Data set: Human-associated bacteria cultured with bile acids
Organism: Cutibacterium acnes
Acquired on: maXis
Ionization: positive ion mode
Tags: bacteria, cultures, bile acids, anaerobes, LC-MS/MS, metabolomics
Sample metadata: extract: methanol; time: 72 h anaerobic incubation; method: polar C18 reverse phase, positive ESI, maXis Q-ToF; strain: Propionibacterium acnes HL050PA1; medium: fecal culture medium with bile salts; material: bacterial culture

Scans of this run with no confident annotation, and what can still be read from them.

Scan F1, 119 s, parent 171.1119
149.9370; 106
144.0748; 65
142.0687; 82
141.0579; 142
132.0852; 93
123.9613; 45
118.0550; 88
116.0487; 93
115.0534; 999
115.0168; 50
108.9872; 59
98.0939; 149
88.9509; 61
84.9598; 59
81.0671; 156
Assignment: Best ion formula, uncertain: C8H15N2O2+. Some main peaks are unassigned, so the spectrum may be mixed.

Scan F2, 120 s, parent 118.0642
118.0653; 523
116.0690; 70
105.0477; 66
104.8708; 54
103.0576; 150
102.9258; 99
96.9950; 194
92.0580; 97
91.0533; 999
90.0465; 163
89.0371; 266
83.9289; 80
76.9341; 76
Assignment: Mass differences fit HCN to 91.0533. Small ions: 91.0533 C7H7+. Commonly read as 91.0533 (benzyl or tropylium), though other structures fit.

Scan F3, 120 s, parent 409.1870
390.1109; 47
375.0970; 65
337.0983; 47
329.1621; 42
328.2298; 51
302.1209; 57
301.1701; 44 C21H21N2+
254.1211; 41
253.1253; 41
225.1689; 44
217.1047; 61
205.0939; 121
189.0725; 108
188.0688; 999 C9H8N4O+•
160.0983; 42
146.0595; 239 C9H8NO+
144.0439; 41 C9H6NO+
131.0890; 46
122.0642; 58
105.0181; 51 C3H5O4+
98.0567; 46
82.0649; 43 C5H8N+
Assignment: Likely formula C22H24N4O4 ([M+H]+, ion C22H25N4O4+). Estimated probability 0.81.

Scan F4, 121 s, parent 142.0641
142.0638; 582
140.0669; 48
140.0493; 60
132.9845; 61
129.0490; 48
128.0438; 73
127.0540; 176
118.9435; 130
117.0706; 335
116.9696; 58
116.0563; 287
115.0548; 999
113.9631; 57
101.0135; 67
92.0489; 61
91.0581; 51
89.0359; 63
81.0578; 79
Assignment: Small ions: 127.0540 C10H7+.

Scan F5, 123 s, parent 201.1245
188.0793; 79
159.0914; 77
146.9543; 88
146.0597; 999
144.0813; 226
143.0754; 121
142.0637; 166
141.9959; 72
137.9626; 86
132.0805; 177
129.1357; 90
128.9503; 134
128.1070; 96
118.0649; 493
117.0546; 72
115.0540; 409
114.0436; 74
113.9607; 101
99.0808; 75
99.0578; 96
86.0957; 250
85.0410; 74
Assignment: Best ion formula, uncertain: C9H17N2O3+. This scan alone may not settle the call. Some main peaks are unassigned, so the spectrum may be mixed.

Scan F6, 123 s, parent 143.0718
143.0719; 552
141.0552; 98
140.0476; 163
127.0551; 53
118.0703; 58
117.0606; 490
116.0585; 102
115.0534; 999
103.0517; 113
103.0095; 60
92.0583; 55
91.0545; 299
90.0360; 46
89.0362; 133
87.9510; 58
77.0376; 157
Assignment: Small ions: 115.0534 C9H7+, 91.0545 C7H7+, 77.0376 C6H5+. Commonly read as 91.0545 (benzyl or tropylium), though other structures fit.

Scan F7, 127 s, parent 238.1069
192.0993; 277
133.0866; 46
132.0802; 999 C9H10N+
130.0667; 53
119.0714; 51
117.0574; 165 C8H7N+•
105.0705; 180 C8H9+
103.0523; 44
Assignment: Likely formula C12H15NO4 ([M+H]+, ion C12H16NO4+). Likely class: Carboxylic acids and derivatives. This scan alone may not settle the call. Estimated probability 0.92.
Ranked candidates for C12H15NO4 [M+H]+: 2-[(2-methoxyacetyl)amino]-3-phenylpropanoic acid, COCC(=O)NC(Cc1ccccc1)C(=O)O: 12%; N-lactoyl-phenylalanine, CC(O)C(=O)NC(Cc1ccccc1)C(=O)O: 5%; none of these: 83%

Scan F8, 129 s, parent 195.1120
195.1118; 421 precursor
188.9209; 103
183.9153; 64
169.9142; 72
164.9160; 80
152.9072; 72
151.1219; 74 C9H15N2+ (CO2 lost)
149.1076; 120 C9H13N2+ (CH2O2 lost)
135.0447; 999
133.0805; 75
125.1047; 92
125.0720; 69
123.0541; 72 C6H7N2O+ (C4H8O lost)
121.0724; 114
116.0664; 82
107.0483; 600 C7H7O+ (C3H8N2O lost)
99.0630; 94
98.0600; 743 C5H8NO+ (C5H7NO lost)
95.0589; 64
86.0967; 62 C5H12N+
84.0792; 68
80.9713; 65
Assignment: The ion is C10H15N2O2+. This scan alone may not settle the call. Estimated probability 0.94.
